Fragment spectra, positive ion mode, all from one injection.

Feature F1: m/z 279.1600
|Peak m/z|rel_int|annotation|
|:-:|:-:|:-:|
|95.085|416|C7H11+|
|107.086|51|C8H11+|
|109.101|284|C8H13+|
|121.101|84|C9H13+|
|123.117|260|C9H15+|
|133.101|62|C10H13+|
|135.117|104|C10H15+|
|137.132|289|C10H17+|
|147.117|54|C11H15+|
|149.023|1000|C8H5O3+|
|149.133|73|C11H17+|
|151.148|159|C11H19+|
|159.117|77|C12H15+|
|161.132|49|C12H17+|
|173.132|134|C13H17+|
|181.122|73|C11H17O2+ (C5H6O2 lost)|
|187.148|52|C14H19+ (C2H4O4 lost)|
|195.138|138|C12H19O2+ (C4H4O2 lost)|
|209.153|162|C13H21O2+ (C3H2O2 lost)|
|223.170|115|C14H23O2+ (C2O2 lost)|
|243.210|112||
|261.221|333||
Call: Ion C16H23O4+, likely [M+H]+ of C16H22O4; structure open. Elutes at 8.2 min.
Chance of each structure for C16H22O4 [M+H]+: Dibutyl phthalate, CCCCOC(=O)c1ccccc1C(=O)OCCCC: 0.30 | Diisobutyl phthalate, CC(C)COC(=O)c1ccccc1C(=O)OCC(C)C: 0.10 | MEHP, CCCCC(CC)COC(=O)c1ccccc1C(=O)O: 0.04 | not listed: 0.56

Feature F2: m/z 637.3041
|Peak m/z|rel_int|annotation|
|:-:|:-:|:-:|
|337.023|67|C11H15O8P2+|
|393.086|175|C15H23O8P2+|
|469.117|44|C21H27O8P2+|
|525.180|387|C25H35O8P2+|
|581.242|1000|C29H43O8P2+ (C4H8 lost)|
|637.305|131|precursor|
Call: Tentative composition C33H51O8P2+. This ion alone may not settle the call. Elutes at 8.3 min.

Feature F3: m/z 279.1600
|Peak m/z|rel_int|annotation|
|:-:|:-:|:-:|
|95.085|397|C7H11+|
|109.101|254|C8H13+|
|121.100|64|C9H13+|
|123.117|252|C9H15+|
|135.117|75|C10H15+|
|137.132|287|C10H17+|
|149.023|1000|C8H5O3+|
|149.133|58|C11H17+|
|151.148|123|C11H19+|
|159.117|54|C12H15+|
|163.112|48|C11H15O+|
|163.149|44|C12H19+|
|173.133|96|C13H17+|
|177.127|52|C12H17O+|
|181.122|67|C11H17O2+ (C5H6O2 lost)|
|187.148|61|C14H19+ (C2H4O4 lost)|
|191.144|70|C13H19O+ (C3H4O3 lost)|
|195.138|98|C12H19O2+ (C4H4O2 lost)|
|209.153|138|C13H21O2+ (C3H2O2 lost)|
|223.170|115|C14H23O2+ (C2O2 lost)|
|243.211|85||
|261.221|265||
Call: Ion C16H23O4+, likely [M+H]+ of C16H22O4; structure open. Elutes at 8.4 min.
Chance of each structure for C16H22O4 [M+H]+: Dibutyl phthalate, CCCCOC(=O)c1ccccc1C(=O)OCCCC: 0.30 | Diisobutyl phthalate, CC(C)COC(=O)c1ccccc1C(=O)OCC(C)C: 0.10 | MEHP, CCCCC(CC)COC(=O)c1ccccc1C(=O)O: 0.04 | not listed: 0.56

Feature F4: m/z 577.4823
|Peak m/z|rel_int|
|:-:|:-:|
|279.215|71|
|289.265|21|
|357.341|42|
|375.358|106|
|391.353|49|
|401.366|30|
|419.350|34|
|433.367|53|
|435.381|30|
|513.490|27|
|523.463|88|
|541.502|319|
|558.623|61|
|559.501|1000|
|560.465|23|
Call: The ion is C36H65O5+. A better scan would help confirm this. Some main peaks are unassigned, so the spectrum may be mixed. Elutes at 8.4 min.

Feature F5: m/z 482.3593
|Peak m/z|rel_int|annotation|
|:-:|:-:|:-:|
|104.107|1000|C5H14NO+|
|125.000|33||
|167.980|31||
|184.073|203|C5H15NO4P+|
|421.209|68||
|482.360|543|precursor|
Call: A weak lead: LPC O-16:0, C24H52NO6P, [M+H]+. A better scan would help confirm this. Elutes at 8.4 min.

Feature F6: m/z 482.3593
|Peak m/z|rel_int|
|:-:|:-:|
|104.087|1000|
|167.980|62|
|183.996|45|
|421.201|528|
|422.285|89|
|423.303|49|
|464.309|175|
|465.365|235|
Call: Tentative composition C24H53NO6P+. A better scan would help confirm this. Some main peaks are unassigned, so the spectrum may be mixed. Elutes at 8.5 min.

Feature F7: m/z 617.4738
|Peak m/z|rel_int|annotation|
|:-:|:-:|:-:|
|335.220|8||
|337.235|125|C18H34NaO4+|
|339.251|216|C18H36NaO4+|
|433.231|6||
|599.470|5||
|617.475|1000|precursor|
Call: Tentative composition C36H66NaO6+. Elutes at 8.5 min.

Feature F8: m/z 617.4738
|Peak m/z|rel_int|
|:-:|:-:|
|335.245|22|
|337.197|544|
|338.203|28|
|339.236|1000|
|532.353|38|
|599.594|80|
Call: Tentative composition C36H66NaO6+. A better scan would help confirm this. Elutes at 8.5 min.

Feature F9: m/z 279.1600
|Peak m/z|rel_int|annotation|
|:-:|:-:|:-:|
|95.085|378|C7H11+|
|109.101|287|C8H13+|
|121.101|82|C9H13+|
|123.117|236|C9H15+|
|135.116|75|C10H15+|
|137.132|252|C10H17+|
|147.117|51|C11H15+|
|149.023|1000|C8H5O3+|
|149.096|47|C10H13O+|
|149.133|73|C11H17+|
|151.148|118|C11H19+|
|159.117|47|C12H15+|
|167.106|44|C10H15O2+|
|173.132|120|C13H17+|
|177.127|55|C12H17O+|
|181.123|74|C11H17O2+ (C5H6O2 lost)|
|187.149|66|C14H19+ (C2H4O4 lost)|
|195.138|113|C12H19O2+ (C4H4O2 lost)|
|209.154|173|C13H21O2+ (C3H2O2 lost)|
|223.169|87|C14H23O2+ (C2O2 lost)|
|243.211|74||
|261.221|200||
Call: Ion C16H23O4+, likely [M+H]+ of C16H22O4; structure open. Elutes at 8.6 min.
Chance of each structure for C16H22O4 [M+H]+: Dibutyl phthalate, CCCCOC(=O)c1ccccc1C(=O)OCCCC: 0.30 | Diisobutyl phthalate, CC(C)COC(=O)c1ccccc1C(=O)OCC(C)C: 0.10 | MEHP, CCCCC(CC)COC(=O)c1ccccc1C(=O)O: 0.04 | not listed: 0.56

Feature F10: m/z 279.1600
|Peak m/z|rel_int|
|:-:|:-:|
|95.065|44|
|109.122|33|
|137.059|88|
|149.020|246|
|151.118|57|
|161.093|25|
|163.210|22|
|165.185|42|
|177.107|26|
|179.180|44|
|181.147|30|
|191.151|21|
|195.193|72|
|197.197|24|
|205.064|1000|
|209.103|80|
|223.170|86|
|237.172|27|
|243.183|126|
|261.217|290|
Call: Losses from the precursor: HCl to 243.183. Tentative formulas, best first: C17H19N4+ 0.09. Elutes at 8.6 min.

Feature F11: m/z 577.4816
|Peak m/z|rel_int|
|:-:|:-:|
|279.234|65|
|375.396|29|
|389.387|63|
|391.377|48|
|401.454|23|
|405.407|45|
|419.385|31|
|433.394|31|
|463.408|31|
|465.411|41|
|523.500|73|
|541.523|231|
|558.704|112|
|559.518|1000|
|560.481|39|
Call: The ion is C36H65O5+. A better scan would help confirm this. Some main peaks are unassigned, so the spectrum may be mixed. Elutes at 8.6 min.

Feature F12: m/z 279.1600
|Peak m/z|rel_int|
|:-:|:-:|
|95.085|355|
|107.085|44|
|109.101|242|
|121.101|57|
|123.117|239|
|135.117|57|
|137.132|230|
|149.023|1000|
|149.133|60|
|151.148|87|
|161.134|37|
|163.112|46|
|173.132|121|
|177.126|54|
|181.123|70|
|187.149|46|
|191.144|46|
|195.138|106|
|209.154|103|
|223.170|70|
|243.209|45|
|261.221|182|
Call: Small ions: 173.132 C13H17+, 151.148 C11H19+, 137.132 C10H17+, 135.117 C10H15+, 123.117 C9H15+, 121.101 C9H13+, 109.101 C8H13+, 95.085 C7H11+. Elutes at 8.7 min.

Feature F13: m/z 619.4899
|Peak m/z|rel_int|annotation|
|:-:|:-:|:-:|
|337.235|44|C18H34NaO4+|
|338.238|24||
|339.250|531|C18H36NaO4+|
|340.254|23||
|619.491|1000|precursor|
Call: Tentative composition C36H68NaO6+. Elutes at 8.7 min.

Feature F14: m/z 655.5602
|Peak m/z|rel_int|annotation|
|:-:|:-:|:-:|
|103.966|22||
|104.992|107||
|184.073|82||
|205.921|24||
|269.049|27||
|275.171|28||
|276.136|24||
|301.211|1000|C15H29N2O4+|
|373.163|41||
|375.182|137||
|377.196|68||
|378.062|29||
|401.679|23||
|413.497|26||
|489.511|27||
|538.195|24||
|573.415|73||
|637.420|31||
Call: Tentative composition C38H75N2O6+. A better scan would help confirm this. Elutes at 8.8 min.

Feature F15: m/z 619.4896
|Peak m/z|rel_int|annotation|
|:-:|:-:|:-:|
|337.235|57|C18H34NaO4+|
|338.239|18||
|339.250|716|C18H36NaO4+|
|619.491|1000|precursor|
Call: Tentative composition C36H68NaO6+. A better scan would help confirm this. Elutes at 8.9 min.

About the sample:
Organism: Homo sapiens
Acquired on: LTQ Velos ETD
Study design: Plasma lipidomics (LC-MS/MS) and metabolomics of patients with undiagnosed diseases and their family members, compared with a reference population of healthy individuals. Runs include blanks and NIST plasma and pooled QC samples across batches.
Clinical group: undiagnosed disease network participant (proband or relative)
Method: LC-MS/MS lipidomics, positive mode
Material: blood plasma
Dataset: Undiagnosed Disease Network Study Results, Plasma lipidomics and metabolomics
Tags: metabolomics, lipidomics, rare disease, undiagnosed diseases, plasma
